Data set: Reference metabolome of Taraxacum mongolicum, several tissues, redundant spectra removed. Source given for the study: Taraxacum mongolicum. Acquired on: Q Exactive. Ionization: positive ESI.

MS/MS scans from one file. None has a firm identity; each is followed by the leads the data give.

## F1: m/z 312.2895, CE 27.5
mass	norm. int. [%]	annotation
55.055	38	C4H7+
56.050	11	C3H6N+
57.071	15	C4H9+
60.045	6	C2H6NO+
67.055	34	C5H7+
68.050	14	C4H6N+
69.071	46	C5H9+
71.086	8	C5H11+
79.055	28	C6H7+
81.071	39	C6H9+
82.066	7	C5H8N+
83.086	23	C6H11+
86.061	73	C4H8NO+
91.055	19	C7H7+
93.070	18	C7H9+
94.066	6	C6H8N+
95.086	39	C7H11+
97.065	5	C6H9O+
97.102	14	C7H13+
99.081	7	C6H11O+
105.070	14	C8H9+
107.086	9	C8H11+
108.081	5	C7H10N+
109.065	6	C7H9O+
109.102	16	C8H13+
111.117	5	C8H15+
119.086	13	C9H11+
121.102	11	C9H13+
123.117	5	C9H15+
133.101	10	C10H13+
135.117	6	C10H15+
147.117	7	C11H15+
264.267	10
276.267	10
294.214	6
294.279	100	C19H36NO+ (H2O lost)
Interpretation: A weak lead: SPB 19:2;O2, C19H37NO2, [M+H]+. Estimated probability 0.87.

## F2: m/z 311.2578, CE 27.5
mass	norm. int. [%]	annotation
55.055	70	C4H7+
57.034	25	C3H5O+
57.071	32	C4H9+
67.055	11	C5H7+
69.071	72	C5H9+
71.086	20	C5H11+
79.055	7	C6H7+
81.071	15	C6H9+
83.086	57	C6H11+
85.102	7	C6H13+
93.070	8	C7H9+
95.086	9	C7H11+
97.066	5	C6H9O+
97.102	44	C7H13+
107.086	5	C8H11+
109.102	4	C8H13+
111.117	12	C8H15+
121.101	6	C9H13+
135.044	24
135.117	5	C10H15+
161.096	38	C11H13O+
311.258	100	precursor
Interpretation: A weak lead: MG 16:1, C19H36O4, [M+H-H2O]+. Estimated probability 0.51.

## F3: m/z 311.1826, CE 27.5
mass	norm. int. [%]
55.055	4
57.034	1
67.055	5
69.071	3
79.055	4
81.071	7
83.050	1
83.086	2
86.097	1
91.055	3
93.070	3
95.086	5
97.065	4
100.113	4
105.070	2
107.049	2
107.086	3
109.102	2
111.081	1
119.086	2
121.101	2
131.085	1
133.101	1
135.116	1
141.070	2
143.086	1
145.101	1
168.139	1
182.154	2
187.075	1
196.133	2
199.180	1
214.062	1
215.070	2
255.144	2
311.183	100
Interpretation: Small ions: 168.139 C10H18NO+, 145.101 C11H13+, 143.086 C11H11+, 141.070 C11H9+, 133.101 C10H13+, 121.101 C9H13+, 119.086 C9H11+, 111.081 C7H11O+, 109.102 C8H13+, 107.086 C8H11+, 107.049 C7H7O+, 105.070 C8H9+, 100.113 C6H14N+, 97.065 C6H9O+, 95.086 C7H11+, 93.070 C7H9+, 91.055 C7H7+, 86.097 C5H12N+, 83.086 C6H11+, 83.050 C5H7O+, 81.071 C6H9+, 79.055 C6H7+.

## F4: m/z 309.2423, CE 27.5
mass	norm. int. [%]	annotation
53.039	17	C4H5+
55.019	8	C3H3O+
55.055	37	C4H7+
67.055	71	C5H7+
69.071	47	C5H9+
71.086	11	C5H11+
79.055	44	C6H7+
81.034	56	C5H5O+
81.071	56	C6H9+
83.050	18	C5H7O+
83.086	16	C6H11+
91.055	23	C7H7+
93.070	43	C7H9+
95.050	38	C6H7O+
95.086	25	C7H11+
97.102	13	C7H13+
105.070	25	C8H9+
107.086	33	C8H11+
109.065	8	C7H9O+
109.102	24	C8H13+
119.086	21	C9H11+
121.101	11	C9H13+
123.117	11	C9H15+
125.096	19	C8H13O+
133.101	9	C10H13+
135.080	10	C9H11O+
135.117	10	C10H15+
147.117	13	C11H15+
151.112	45	C10H15O+
161.133	11	C12H17+
179.143	7	C12H19O+
203.128	14
231.211	8	C17H27+ (C2H6O3 lost)
241.196	9	C18H25+ (CH8O3 lost)
259.206	11	C18H27O+ (CH6O2 lost)
277.217	100	C18H29O2+ (CH4O lost)
Interpretation: A weak lead: FA 18:3;O methyl ester, C19H32O3, [M+H]+. Estimated probability 0.63.

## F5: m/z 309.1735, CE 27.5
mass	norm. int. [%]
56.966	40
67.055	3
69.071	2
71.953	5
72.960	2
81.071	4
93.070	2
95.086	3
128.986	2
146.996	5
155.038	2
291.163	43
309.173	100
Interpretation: Mass differences fit H2O to 291.163. Small ions: 95.086 C7H11+.

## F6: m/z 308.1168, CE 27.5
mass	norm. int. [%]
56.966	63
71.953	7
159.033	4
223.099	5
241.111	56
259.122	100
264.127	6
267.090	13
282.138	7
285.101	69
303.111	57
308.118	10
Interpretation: Likely calcium adduct ion: CaC14H22NO4+. Estimated probability 0.76.

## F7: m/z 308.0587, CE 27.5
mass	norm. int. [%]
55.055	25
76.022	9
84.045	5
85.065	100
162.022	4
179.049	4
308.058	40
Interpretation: Ranked ion formulas (unconfirmed): C14H14NO5S+ (score 0.78, explains 60%). The first would be C14H13NO5S as [M+H]+. Under C14H14NO5S+: peaks explained: 162.022 C5H8NO3S+, 85.065 C5H9O+, 84.045 C4H6NO+, 76.022 C2H6NS+, 55.055 C4H7+.

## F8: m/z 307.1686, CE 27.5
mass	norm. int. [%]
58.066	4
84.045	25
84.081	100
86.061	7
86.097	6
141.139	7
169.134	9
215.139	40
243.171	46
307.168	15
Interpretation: Ranked ion formulas (unconfirmed): C13H27N2O4S+ (score 0.83, explains 84%). The first would be C13H26N2O4S as [M+H]+. Under C13H27N2O4S+: fragment formulas: 243.171 C12H23N2O3+, 215.139 C10H19N2O3+, 169.134 C9H17N2O+, 141.139 C8H17N2+, 86.097 C5H12N+, 86.061 C4H8NO+, 84.081 C5H10N+, 84.045 C4H6NO+, 58.066 C3H8N+.

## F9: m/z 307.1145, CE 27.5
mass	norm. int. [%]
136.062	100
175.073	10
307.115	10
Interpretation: Small ions: 136.062 C5H6N5+. Ranked ion formulas (unconfirmed): C12H15N6O4+ (score 0.15, explains 75%).

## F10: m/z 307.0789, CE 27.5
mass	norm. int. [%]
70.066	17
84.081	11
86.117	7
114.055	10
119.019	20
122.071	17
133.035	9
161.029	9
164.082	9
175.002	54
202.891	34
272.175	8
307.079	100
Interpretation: Small ions: 164.082 C8H10N3O+, 122.071 C6H8N3+, 114.055 C5H8NO2+, 70.066 C4H8N+.

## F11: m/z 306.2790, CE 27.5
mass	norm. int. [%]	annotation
55.019	1	C3H3O+
55.055	7	C4H7+
57.071	1	C4H9+
67.055	10	C5H7+
69.071	8	C5H9+
79.055	3	C6H7+
81.071	8	C6H9+
83.086	3	C6H11+
85.053	3
86.061	1	C4H8NO+
91.055	1	C7H7+
93.070	2	C7H9+
95.086	5	C7H11+
97.101	1	C7H13+
98.061	16	C5H8NO+
105.070	1	C8H9+
107.086	1	C8H11+
109.101	1	C8H13+
112.076	2	C6H10NO+
119.086	1	C9H11+
126.091	1	C7H12NO+
137.060	1
140.107	1	C8H14NO+
154.123	1	C9H16NO+
196.170	1	C12H22NO+
208.170	1	C13H22NO+ (C7H14 lost)
275.201	1
306.279	100	precursor
Interpretation: C20H36NO+; most likely C20H35NO as [M+H]+. No structure assigned. Estimated probability 0.73.
Structure candidates for C20H35NO [M+H]+, most likely first: 49% 2-[(8Z,11Z)-heptadeca-8,11-dienyl]-4,5-dihydro-1,3-oxazole, CCCCCC=CCC=CCCCCCCCC1=NCCO1; 51% none of these

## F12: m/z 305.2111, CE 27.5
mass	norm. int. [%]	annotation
55.055	22	C4H7+
59.050	38	C3H7O+
67.055	34	C5H7+
69.071	17	C5H9+
79.055	30	C6H7+
81.071	38	C6H9+
85.065	29	C5H9O+
91.055	42	C7H7+
93.071	31	C7H9+
95.050	37	C6H7O+
95.086	25	C7H11+
105.070	54	C8H9+
107.049	15	C7H7O+
107.086	34	C8H11+
109.065	26	C7H9O+
117.070	18	C9H9+
119.086	35	C9H11+
121.101	44	C9H13+
123.081	20	C8H11O+
125.096	18	C8H13O+
131.086	23	C10H11+
133.101	17	C10H13+
135.081	33	C9H11O+
145.101	24	C11H13+
149.096	37	C10H13O+
150.104	45	C10H14O+•
151.112	36	C10H15O+
157.101	22	C12H13+
165.092	18	C10H13O2+
167.107	25	C10H15O2+
171.117	21	C13H15+
177.128	16	C12H17O+
205.123	23	C13H17O2+
255.174	15	C18H23O+ (CH6O2 lost)
287.200	65
305.212	100	precursor
Interpretation: Composition C19H29O3+; not identified further. Estimated probability 1.00.

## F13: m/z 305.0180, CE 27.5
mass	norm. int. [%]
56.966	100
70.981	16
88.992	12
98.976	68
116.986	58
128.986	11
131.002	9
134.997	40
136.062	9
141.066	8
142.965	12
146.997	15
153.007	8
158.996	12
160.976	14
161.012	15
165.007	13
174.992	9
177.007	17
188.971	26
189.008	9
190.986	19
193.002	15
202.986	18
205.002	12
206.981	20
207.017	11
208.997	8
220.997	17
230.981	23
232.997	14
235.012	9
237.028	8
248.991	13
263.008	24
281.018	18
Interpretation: Likely calcium adduct ion: CaC9H13O9+. Estimated probability 0.79.

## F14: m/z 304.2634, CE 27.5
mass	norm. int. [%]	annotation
55.019	1	C3H3O+
55.055	8	C4H7+
56.965	1
57.071	2	C4H9+
58.066	1	C3H8N+
67.055	21	C5H7+
69.071	5	C5H9+
70.066	3	C4H8N+
70.077	4
71.086	1	C5H11+
79.055	9	C6H7+
81.071	15	C6H9+
83.086	2	C6H11+
85.053	4
86.061	1	C4H8NO+
88.076	4	C4H10NO+
89.079	1
91.055	4	C7H7+
93.070	7	C7H9+
95.086	11	C7H11+
98.061	21	C5H8NO+
105.070	3	C8H9+
107.086	3	C8H11+
109.065	2	C7H9O+
109.102	4	C8H13+
112.076	4	C6H10NO+
119.086	2	C9H11+
121.101	2	C9H13+
123.117	1	C9H15+
126.091	1	C7H12NO+
133.101	2	C10H13+
135.116	1	C10H15+
161.133	1	C12H17+
222.185	1
256.263	2
304.263	100	precursor
Interpretation: Best ion formula, uncertain: C20H34NO+. Estimated probability 0.59.
Structure candidates for C20H33NO [M+H]+, most likely first: 12% CCC=CCC=CCC=CCCCCCCCC1=NCCO1 (in silico); 88% none of these

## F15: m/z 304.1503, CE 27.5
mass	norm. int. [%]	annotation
56.050	13	C3H6N+
58.066	8	C3H8N+
70.066	17	C4H8N+
85.029	4	C4H5O2+
85.077	4	C4H9N2+
86.061	19	C4H8NO+
100.040	5	C4H6NO2+
102.055	8	C4H8NO2+
114.055	62	C5H8NO2+
124.076	7	C7H10NO+
129.066	5	C5H9N2O2+
141.102	10	C7H13N2O+
142.086	11	C7H12NO2+
157.097	5	C7H13N2O2+
185.092	100	C8H13N2O3+
186.076	19	C8H12NO4+
196.109	4	C9H14N3O2+
240.134	6	C11H18N3O3+ (CH2O2 + H2O lost)
286.140	46	C12H20N3O5+ (H2O lost)
287.122	6
304.150	8	precursor
Interpretation: Likely Nicotianamine, NC(CCNC(CCN1CCC1C(=O)O)C(=O)O)C(=O)O (C12H21N3O6, [M+H]+). Likely class: Carboxylic acids and derivatives. Estimated probability 0.74.
Structure candidates for C12H21N3O6 [M+H]+, most likely first: 74% Nicotianamine, NC(CCNC(CCN1CCC1C(=O)O)C(=O)O)C(=O)O; 26% none of these
